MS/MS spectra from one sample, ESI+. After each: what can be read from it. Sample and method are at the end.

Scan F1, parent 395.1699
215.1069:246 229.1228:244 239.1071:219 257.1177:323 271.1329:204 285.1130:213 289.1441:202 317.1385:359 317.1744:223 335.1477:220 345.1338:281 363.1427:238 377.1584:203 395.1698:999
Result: C20H27O8+; most likely C20H26O8 as [M+H]+. No structure assigned. A better scan would help confirm this. Observed at 7.4 min.
Peak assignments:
m/z 395.1698 C20H27O8+ precursor
m/z 377.1584 C20H25O7+ (H2O lost)
m/z 345.1338 C19H21O6+ (CH6O2 lost)
m/z 317.1744 C19H25O4+ (CH2O4 lost)
m/z 317.1385 C18H21O5+ (C2H6O3 lost)
m/z 289.1441 C17H21O4+
m/z 285.1130 C17H17O4+
m/z 271.1329 C17H19O3+
m/z 257.1177 C16H17O3+
m/z 229.1228 C15H17O2+
m/z 215.1069 C14H15O2+
Candidates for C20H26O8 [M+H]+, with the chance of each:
C=C1CC2OC(=O)C(C)C2C(CC(=O)O)(C(=O)OC)C1CCC(C)=CC(=O)O, p=0.12
COC(=O)C(C)C1OC(=O)C=C2C1C(O)C1OC(=O)C3(C)CCC(O)C2(C)C13, p=0.05
something else, p=0.83

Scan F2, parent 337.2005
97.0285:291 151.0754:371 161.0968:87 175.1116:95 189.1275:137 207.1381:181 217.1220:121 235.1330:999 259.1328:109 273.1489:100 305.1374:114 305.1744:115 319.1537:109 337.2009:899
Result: C19H29O5+; most likely C19H28O5 as [M+H]+. No structure assigned. Observed at 7.4 min.
Peak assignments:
m/z 337.2009 C19H29O5+ precursor
m/z 305.1744 C18H25O4+ (CH4O lost)
m/z 273.1489 C17H21O3+ (C2H8O2 lost)
m/z 259.1328 C16H19O3+ (C3H10O2 lost)
m/z 235.1330 C14H19O3+
m/z 217.1220 C14H17O2+
m/z 207.1381 C13H19O2+
m/z 189.1275 C13H17O+
m/z 175.1116 C12H15O+
m/z 161.0968 C11H13O+
m/z 151.0754 C9H11O2+
m/z 97.0285 C5H5O2+

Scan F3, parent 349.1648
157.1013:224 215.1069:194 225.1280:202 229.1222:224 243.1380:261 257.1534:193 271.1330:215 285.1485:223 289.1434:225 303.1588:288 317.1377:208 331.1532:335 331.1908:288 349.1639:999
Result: C19H25O6+; most likely C19H24O6 as [M+H]+. No structure assigned. Observed at 7.4 min.
Peak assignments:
m/z 349.1639 C19H25O6+ precursor
m/z 331.1532 C19H23O5+ (H2O lost)
m/z 317.1377 C18H21O5+ (CH4O lost)
m/z 303.1588 C18H23O4+ (CH2O2 lost)
m/z 289.1434 C17H21O4+ (C2H4O2 lost)
m/z 285.1485 C18H21O3+ (CH2O2 + H2O lost)
m/z 271.1330 C17H19O3+ (C2H6O3 lost)
m/z 257.1534 C17H21O2+ (C2H4O4 lost)
m/z 243.1380 C16H19O2+
m/z 229.1222 C15H17O2+
m/z 225.1280 C16H17O+
m/z 215.1069 C14H15O2+
m/z 157.1013 C12H13+

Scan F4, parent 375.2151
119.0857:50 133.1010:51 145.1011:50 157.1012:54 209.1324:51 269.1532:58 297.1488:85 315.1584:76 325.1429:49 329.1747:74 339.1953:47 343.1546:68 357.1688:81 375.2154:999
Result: C20H32NaO5+; most likely C20H32O5 as [M+Na]+. No structure assigned. A better scan would help confirm this. Observed at 7.7 min.
Peak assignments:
m/z 375.2154 C20H32NaO5+ precursor
m/z 269.1532 C18H21O2+
m/z 157.1012 C12H13+
m/z 133.1010 C10H13+
m/z 119.0857 C9H11+

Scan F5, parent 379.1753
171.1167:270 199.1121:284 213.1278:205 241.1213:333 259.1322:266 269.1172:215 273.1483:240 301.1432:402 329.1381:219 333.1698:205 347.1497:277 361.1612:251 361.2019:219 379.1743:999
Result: C20H27O7+; most likely C20H26O7 as [M+H]+. No structure assigned. Observed at 7.7 min.
Peak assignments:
m/z 379.1743 C20H27O7+ precursor
m/z 347.1497 C19H23O6+ (CH4O lost)
m/z 333.1698 C19H25O5+ (CH2O2 lost)
m/z 329.1381 C19H21O5+ (CH6O2 lost)
m/z 301.1432 C18H21O4+ (C2H6O3 lost)
m/z 273.1483 C17H21O3+
m/z 269.1172 C17H17O3+
m/z 259.1322 C16H19O3+
m/z 213.1278 C15H17O+
m/z 199.1121 C14H15O+
m/z 171.1167 C13H15+

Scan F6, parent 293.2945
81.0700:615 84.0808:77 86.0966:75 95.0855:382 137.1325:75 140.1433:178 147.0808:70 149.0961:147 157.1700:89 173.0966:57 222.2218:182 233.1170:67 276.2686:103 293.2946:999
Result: C19H37N2+; most likely C19H36N2 as [M+H]+. No structure assigned. Observed at 8.2 min.
Peak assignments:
m/z 293.2946 C19H37N2+ precursor
m/z 276.2686 C19H34N+ (NH3 lost)
m/z 222.2218 C15H28N+ (C4H9N lost)
m/z 157.1700 C9H21N2+
m/z 140.1433 C9H18N+
m/z 137.1325 C10H17+
m/z 95.0855 C7H11+
m/z 86.0966 C5H12N+
m/z 84.0808 C5H10N+
m/z 81.0700 C6H9+

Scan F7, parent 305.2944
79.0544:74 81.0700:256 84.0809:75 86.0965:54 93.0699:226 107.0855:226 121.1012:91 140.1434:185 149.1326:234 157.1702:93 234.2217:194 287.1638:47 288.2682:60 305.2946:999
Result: Losses from the precursor: NH3 to 288.2682. Tentative formulas, best first: C20H37N2+ 0.83. If right, neutral C20H36N2, [M+H]+. Under C20H37N2+: fragments: 288.2682 C20H34N+, 234.2217 C16H28N+, 157.1702 C9H21N2+, 149.1326 C11H17+, 140.1434 C9H18N+, 121.1012 C9H13+, 107.0855 C8H11+, 93.0699 C7H9+, 86.0965 C5H12N+, 84.0809 C5H10N+, 81.0700 C6H9+, 79.0544 C6H7+. Observed at 8.3 min.

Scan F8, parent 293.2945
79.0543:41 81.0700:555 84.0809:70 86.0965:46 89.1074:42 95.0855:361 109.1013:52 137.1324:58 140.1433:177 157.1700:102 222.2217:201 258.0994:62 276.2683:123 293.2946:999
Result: C19H37N2+; most likely C19H36N2 as [M+H]+. No structure assigned. Observed at 8.4 min.
Peak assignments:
m/z 293.2946 C19H37N2+ precursor
m/z 276.2683 C19H34N+ (NH3 lost)
m/z 222.2217 C15H28N+ (C4H9N lost)
m/z 157.1700 C9H21N2+
m/z 140.1433 C9H18N+
m/z 137.1324 C10H17+
m/z 109.1013 C8H13+
m/z 95.0855 C7H11+
m/z 89.1074 C4H13N2+
m/z 86.0965 C5H12N+
m/z 84.0809 C5H10N+
m/z 81.0700 C6H9+
m/z 79.0543 C6H7+

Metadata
Source given for the study: environmental samples
Instrument: Q Exactive
Extract: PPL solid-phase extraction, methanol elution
Latitude and longitude as deposited: 34.85 N, 121.55 W
Material: seawater dissolved organic matter
Method: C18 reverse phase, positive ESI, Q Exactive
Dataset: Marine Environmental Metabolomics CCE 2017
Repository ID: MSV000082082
